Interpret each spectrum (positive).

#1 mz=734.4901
89.059:62 C4H9O2+ (*CCOCCO), 133.085:109, 171.138:1000 C10H19O2+ (*CCOC(=O)CCCCCCC), 172.142:109, 177.112:34,
215.167:19, 595.333:15, 717.466:77 C34H69O15+, 718.462:22, 734.489:561 C34H72NO15+ precursor
Interpretation: Likely CCCCCCCC(=O)OCCOCCOCCOCCOCCOCCOCCOCCOCCOCCOCCOCCOCCO (C34H68O15, [M+NH4]+). Likely class: Fatty Acyls. Confidence 0.74. Observed at 298 s.
Possible structures for C34H68O15 [M+NH4]+ (probability): CCCCCCCC(=O)OCCOCCOCCOCCOCCOCCOCCOCCOCCOCCOCCOCCOCCO (0.74); CCCCC(CC)C(=O)OCCOCCOCCOCCOCCOCCOCCOCCOCCOCCOCCOCCOCCO (0.04); something else (0.22)

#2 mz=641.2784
199.147:182 C15H19+, 259.171:63, 461.213:82 C23H34NaO8+, 519.256:42, 521.239:100 C27H37O10+,
579.287:88, 581.257:150 C27H42NaO12+, 582.259:54, 639.295:363, 641.280:1000 C29H46NaO14+ precursor
Interpretation: Best ion formula, uncertain: C29H46NaO14+. Confidence 0.51. Observed at 312 s.

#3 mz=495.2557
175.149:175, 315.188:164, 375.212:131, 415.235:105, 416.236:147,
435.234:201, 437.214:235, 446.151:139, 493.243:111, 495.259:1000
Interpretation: Best ion formula, uncertain: C24H40NaO9+. This scan alone may not settle the call. Observed at 317 s.

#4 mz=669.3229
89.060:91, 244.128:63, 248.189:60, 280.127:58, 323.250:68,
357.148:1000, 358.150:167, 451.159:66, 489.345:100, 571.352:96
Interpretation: By mass alone: 89.060 C4H9O2+. Formula: undetermined. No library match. Observed at 311 s.

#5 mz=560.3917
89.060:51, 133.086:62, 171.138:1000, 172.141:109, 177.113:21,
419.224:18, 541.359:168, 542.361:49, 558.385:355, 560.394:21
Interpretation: By mass alone: 171.138 C10H19O2+, 89.060 C4H9O2+. Formula: undetermined. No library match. Observed at 294 s.

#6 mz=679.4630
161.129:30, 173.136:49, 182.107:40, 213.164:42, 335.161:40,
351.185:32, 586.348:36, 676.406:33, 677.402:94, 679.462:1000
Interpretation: Formula: undetermined. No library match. Observed at 312 s.

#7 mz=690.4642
89.060:76 C4H9O2+ (*CCOCCO), 133.086:68, 171.138:1000 C10H19O2+ (*CCOC(=O)CCCCCCC), 172.142:103, 177.111:27,
215.165:20, 551.305:18, 673.436:82 C32H65O14+, 674.441:26, 690.464:588 C32H68NO14+ precursor
Interpretation: Likely CCCCCCCC(=O)OCCOCCOCCOCCOCCOCCOCCOCCOCCOCCOCCOCCO (C32H64O14, [M+NH4]+). Likely class: Fatty Acyls. Confidence 0.78. Observed at 296 s.
Possible structures for C32H64O14 [M+NH4]+ (probability): CCCCCCCC(=O)OCCOCCOCCOCCOCCOCCOCCOCCOCCOCCOCCOCCO (0.78); something else (0.22)

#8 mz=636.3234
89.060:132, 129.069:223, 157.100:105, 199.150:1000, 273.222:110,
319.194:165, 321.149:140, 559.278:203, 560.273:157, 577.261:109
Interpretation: Best ion formula, uncertain: C29H50NO14+. Another ion of the same compound would help confirm this. Observed at 312 s.

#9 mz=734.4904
87.044:15, 89.060:64 C4H9O2+ (*CCOCCO), 133.086:81, 171.138:1000 C10H19O2+ (*CCOC(=O)CCCCCCC), 172.141:110,
177.113:34, 595.326:19, 717.467:67, 718.460:31, 734.489:512 C34H72NO15+ precursor
Interpretation: Likely CCCCCCCC(=O)OCCOCCOCCOCCOCCOCCOCCOCCOCCOCCOCCOCCOCCO (C34H68O15, [M+NH4]+). Likely class: Fatty Acyls. Confidence 0.74. Observed at 297 s.
Possible structures for C34H68O15 [M+NH4]+ (probability): CCCCCCCC(=O)OCCOCCOCCOCCOCCOCCOCCOCCOCCOCCOCCOCCOCCO (0.74); CCCCC(CC)C(=O)OCCOCCOCCOCCOCCOCCOCCOCCOCCOCCOCCOCCOCCO (0.04); something else (0.22)

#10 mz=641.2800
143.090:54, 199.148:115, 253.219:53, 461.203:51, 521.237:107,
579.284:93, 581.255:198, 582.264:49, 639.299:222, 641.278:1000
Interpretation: Best ion formula, uncertain: C29H46NaO14+. This scan alone may not settle the call. Observed at 312 s.

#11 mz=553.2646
133.086:136, 173.132:474 C13H17+, 174.134:139, 233.155:163, 433.220:138,
435.200:128, 473.237:191, 493.239:164 C24H38NaO9+, 495.216:180, 553.260:1000 C26H42NaO11+ precursor
Interpretation: C26H42NaO11+; most likely C26H42O11 as [M+Na]+. No structure assigned. Confidence 0.80. Observed at 302 s.

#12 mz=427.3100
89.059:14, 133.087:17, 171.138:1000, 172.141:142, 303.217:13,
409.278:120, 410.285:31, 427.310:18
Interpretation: By mass alone: 171.138 C10H19O2+. Tentative formulas, best first: C22H43N4O2S+ (57% of fragment height). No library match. Observed at 290 s.

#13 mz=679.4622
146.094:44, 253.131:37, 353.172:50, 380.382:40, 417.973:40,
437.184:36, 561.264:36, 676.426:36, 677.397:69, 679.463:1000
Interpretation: Best ion formula, uncertain: C34H64N4NaO8+. Another ion of the same compound would help confirm this. Observed at 314 s.

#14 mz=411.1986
93.071:57, 119.086:58 C9H11+, 149.133:214 C11H17+, 150.135:47, 289.177:71,
349.203:82, 351.177:182 C17H28NaO6+, 352.186:54, 409.223:371, 411.201:1000 C19H32NaO8+ precursor
Interpretation: C19H32NaO8+; most likely C19H32O8 as [M+Na]+. No structure assigned. Confidence 0.87. Observed at 308 s.

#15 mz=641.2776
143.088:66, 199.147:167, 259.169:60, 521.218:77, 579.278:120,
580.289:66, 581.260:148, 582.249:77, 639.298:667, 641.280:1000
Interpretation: Best ion formula, uncertain: C29H46NaO14+. This scan alone may not settle the call. Observed at 313 s.

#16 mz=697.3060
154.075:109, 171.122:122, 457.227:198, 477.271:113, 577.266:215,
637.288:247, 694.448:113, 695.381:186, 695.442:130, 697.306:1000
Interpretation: Best ion formula, uncertain: C32H50NaO15+. This scan alone may not settle the call. Observed at 308 s.

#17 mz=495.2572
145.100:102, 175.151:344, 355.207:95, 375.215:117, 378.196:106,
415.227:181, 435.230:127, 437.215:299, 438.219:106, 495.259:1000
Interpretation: Formula: undetermined. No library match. Observed at 315 s.

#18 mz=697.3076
115.055:98 C9H7+, 255.175:168 C18H23O+, 397.200:102 C22H30NaO5+, 517.245:138 C21H41O14+, 577.258:166 C28H42NaO11+,
637.284:240, 638.286:94, 639.305:102, 695.438:122, 697.307:1000 C32H50NaO15+ precursor
Interpretation: Best ion formula, uncertain: C32H50NaO15+. This scan alone may not settle the call. Confidence 0.72. Observed at 308 s.

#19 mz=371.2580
133.102:148, 145.101:193 C11H13+, 147.117:363 C11H15+, 199.149:236, 307.241:128 C23H31+,
325.253:1000 C23H33O+, 326.258:218, 335.233:155, 353.250:413, 371.259:983 C24H35O3+ precursor
Interpretation: Ion formula C24H35O3+; adduct and structure open. This scan alone may not settle the call. Confidence 0.96. Observed at 303 s.

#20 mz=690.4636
89.060:79 C4H9O2+ (*CCOCCO), 133.086:71, 171.138:1000 C10H19O2+ (*CCOC(=O)CCCCCCC), 172.142:106, 177.112:34,
215.164:20, 303.216:15, 673.438:149 C32H65O14+, 674.444:48, 690.464:859 C32H68NO14+ precursor
Interpretation: Likely CCCCCCCC(=O)OCCOCCOCCOCCOCCOCCOCCOCCOCCOCCOCCOCCO (C32H64O14, [M+NH4]+). Likely class: Fatty Acyls. Confidence 0.78. Observed at 297 s.
Possible structures for C32H64O14 [M+NH4]+ (probability): CCCCCCCC(=O)OCCOCCOCCOCCOCCOCCOCCOCCOCCOCCOCCOCCO (0.78); something else (0.22)

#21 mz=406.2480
83.084:52, 107.086:188 C8H11+, 149.132:1000 C11H17+, 167.145:73, 197.150:51,
209.151:71, 269.172:176, 327.217:61, 329.197:411, 330.208:58
Interpretation: Best ion formula, uncertain: C25H32N3O2+. Confidence 0.61. Observed at 312 s.
Possible structures for C25H31N3O2 [M+H]+ (probability): NC(=O)c1cncc(-c2ccc(OCCNC34CCCC5CC(CC5C3)C4)cc2)c1 (0.10); something else (0.90)

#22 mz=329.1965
79.052:35, 81.070:57 C6H9+, 91.053:60 C7H7+, 93.069:127 C7H9+, 107.087:119,
121.103:61, 149.132:1000 C11H17+, 150.136:91, 167.143:82 C11H19O+, 270.177:29
Interpretation: C17H29O6+; most likely C17H28O6 as [M+H]+. No structure assigned. This scan alone may not settle the call. Confidence 0.88. Observed at 310 s.

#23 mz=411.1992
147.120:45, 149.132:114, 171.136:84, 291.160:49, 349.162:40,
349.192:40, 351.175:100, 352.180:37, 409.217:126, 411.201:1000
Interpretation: Best ion formula, uncertain: C19H32NaO8+. Observed at 303 s.

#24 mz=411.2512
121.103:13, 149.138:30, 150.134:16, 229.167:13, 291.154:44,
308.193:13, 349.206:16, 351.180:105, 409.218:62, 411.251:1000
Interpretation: Best ion formula, uncertain: C24H36NaO4+. This scan alone may not settle the call. Observed at 304 s.

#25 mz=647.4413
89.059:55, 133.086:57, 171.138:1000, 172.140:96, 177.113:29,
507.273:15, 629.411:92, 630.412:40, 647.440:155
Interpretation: By mass alone: 171.138 C10H19O2+, 89.059 C4H9O2+. Tentative formulas, best first: C40H59N2O5+ (71% of fragment height). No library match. Observed at 295 s.

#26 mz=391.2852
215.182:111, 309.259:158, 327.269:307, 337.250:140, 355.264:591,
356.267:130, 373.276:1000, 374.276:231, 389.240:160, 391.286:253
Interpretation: Ion formula C24H39O4+; adduct and structure open. This scan alone may not settle the call. Observed at 289 s.

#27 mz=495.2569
119.086:83 C9H11+, 133.103:100, 175.147:282 C13H19+, 355.212:118 C19H31O6+, 375.215:115,
415.230:117, 416.236:96, 435.236:188, 437.210:165, 495.255:1000 C24H40NaO9+ precursor
Interpretation: Best ion formula, uncertain: C24H40NaO9+. Confidence 0.59. Observed at 316 s.

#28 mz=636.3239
117.070:248 C9H9+, 145.103:252, 199.149:1000 C15H19+, 200.149:296, 257.191:283 C18H25O+,
259.169:350 C17H23O2+, 454.254:226 C24H38O8+•, 559.277:458 C27H43O12+, 579.276:363, 634.398:293
Interpretation: Best ion formula, uncertain: C29H50NO14+. Another ion of the same compound would help confirm this. Confidence 0.63. Observed at 313 s.

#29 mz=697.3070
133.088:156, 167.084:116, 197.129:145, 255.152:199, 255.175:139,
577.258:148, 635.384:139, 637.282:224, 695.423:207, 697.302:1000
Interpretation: Best ion formula, uncertain: C32H50NaO15+. This scan alone may not settle the call. Observed at 309 s.

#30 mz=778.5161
89.059:100 C4H9O2+, 133.087:71, 171.138:1000 C10H19O2+, 172.142:89, 309.259:197,
337.250:81, 355.262:225 C24H35O2+, 373.274:271 C24H37O3+, 391.284:364 C24H39O4+, 778.514:521 C36H76NO16+ precursor
Interpretation: [M+NH4]+ of C36H72O16; best candidate, uncertain: CCCCCCCC(=O)OCCOCCOCCOCCOCCOCCOCCOCCOCCOCCOCCOCCOCCOCCO. Confidence 0.68. Observed at 300 s.
Possible structures for C36H72O16 [M+NH4]+ (probability): CCCCCCCC(=O)OCCOCCOCCOCCOCCOCCOCCOCCOCCOCCOCCOCCOCCOCCO (0.68); CCCCC(CC)C(=O)OCCOCCOCCOCCOCCOCCOCCOCCOCCOCCOCCOCCOCCOCCO (0.04); something else (0.28)

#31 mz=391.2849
147.117:168 C11H15+, 215.179:140 C16H23+, 309.257:207 C23H33+, 327.267:330 C23H35O+, 337.255:194,
355.263:740 C24H35O2+, 356.267:153, 373.273:1000 C24H37O3+, 389.243:447, 391.284:215 C24H39O4+ precursor
Interpretation: [M+H]+ of C24H38O4; best candidate, uncertain: 12-Ketolithocholic acid, CC(CCC(=O)O)C1CCC2C3CCC4CC(O)CCC4(C)C3CC(=O)C12C. Likely class: Steroids and steroid derivatives. Confidence 0.57. Observed at 289 s.
Possible structures for C24H38O4 [M+H]+ (probability): 12-Ketolithocholic acid, CC(CCC(=O)O)C1CCC2C3CCC4CC(O)CCC4(C)C3CC(=O)C12C (0.57); CC(CCC(=O)O)C1CCC2C3CCC4CCCCC4(C)C3C(=O)C(O)C12C (0.07); 3beta-Hydroxy-11-oxo-5beta-cholan-24-oic Acid, CC(CCC(=O)O)C1CCC2C3CCC4CC(O)CCC4(C)C3C(=O)CC12C (0.04); 3a,7k-chenodeoxy-cholic-acid, CC(CCC(=O)O)C1CCC2C3C(=O)CC4CC(O)CCC4(C)C3CCC12C (0.04); 7beta-Hydroxy-12-oxo-5beta-cholan-24-oic Acid, CC(CCC(=O)O)C1CCC2C3C(O)CC4CCCCC4(C)C3CC(=O)C12C (0.04); something else (0.24)

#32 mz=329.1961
79.056:67, 81.069:57 C6H9+, 93.069:49, 107.086:183 C8H11+, 121.100:126 C9H13+,
149.133:1000 C11H17+, 150.136:196, 167.141:45, 189.164:110 C14H21+, 209.151:39
Interpretation: C17H29O6+; most likely C17H28O6 as [M+H]+. No structure assigned. Likely class: Carboxylic acids and derivatives. Confidence 0.88. Observed at 309 s.

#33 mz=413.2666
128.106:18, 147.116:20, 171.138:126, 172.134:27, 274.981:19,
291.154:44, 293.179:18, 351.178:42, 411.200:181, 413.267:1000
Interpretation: Best ion formula, uncertain: C24H38NaO4+. This scan alone may not settle the call. Observed at 302 s.

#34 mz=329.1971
79.055:172 C6H7+, 93.074:140, 107.085:125 C8H11+, 108.090:63, 149.106:73,
149.133:1000 C11H17+, 150.138:209, 167.149:164, 169.121:63 C10H17O2+, 175.147:69 C13H19+
Interpretation: C17H29O6+; most likely C17H28O6 as [M+H]+. No structure assigned. This scan alone may not settle the call. Confidence 0.84. Observed at 308 s.

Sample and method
Organism: Homo sapiens
Instrument: maXis impact HD
Sample: method: reverse-phase C18 LC-MS, maXis Impact HD qTOF; extract: 90% ethanol-water; material: stool (fecal swab)
Project: American Gut Phase 1 - Metabolomics
